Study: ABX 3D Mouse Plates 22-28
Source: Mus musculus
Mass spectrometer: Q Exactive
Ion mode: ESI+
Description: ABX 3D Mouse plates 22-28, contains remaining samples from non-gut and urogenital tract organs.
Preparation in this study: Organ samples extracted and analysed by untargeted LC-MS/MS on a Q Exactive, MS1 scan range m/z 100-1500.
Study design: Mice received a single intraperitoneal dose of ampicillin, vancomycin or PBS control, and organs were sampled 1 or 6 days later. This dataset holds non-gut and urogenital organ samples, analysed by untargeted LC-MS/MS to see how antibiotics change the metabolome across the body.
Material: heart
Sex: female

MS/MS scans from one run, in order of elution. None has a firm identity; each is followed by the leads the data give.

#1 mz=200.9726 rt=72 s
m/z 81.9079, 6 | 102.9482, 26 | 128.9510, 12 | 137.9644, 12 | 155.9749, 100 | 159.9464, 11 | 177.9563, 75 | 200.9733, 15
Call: Likely inorganic or metal-containing ion. Confidence 0.80.

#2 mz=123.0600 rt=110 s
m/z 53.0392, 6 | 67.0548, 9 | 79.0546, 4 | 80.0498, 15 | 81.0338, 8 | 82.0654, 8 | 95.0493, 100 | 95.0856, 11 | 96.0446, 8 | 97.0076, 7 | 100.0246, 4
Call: No annotation.

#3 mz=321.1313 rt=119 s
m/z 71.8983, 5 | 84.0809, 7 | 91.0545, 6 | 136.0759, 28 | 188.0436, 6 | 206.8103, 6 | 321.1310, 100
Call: Small ions: 136.0759 C8H10NO+, 91.0545 C7H7+, 84.0809 C5H10N+. Possible markers: 136.0759 (tyrosine immonium), 91.0545 (benzyl or tropylium), 84.0809 (lysine or pipecolate immonium).
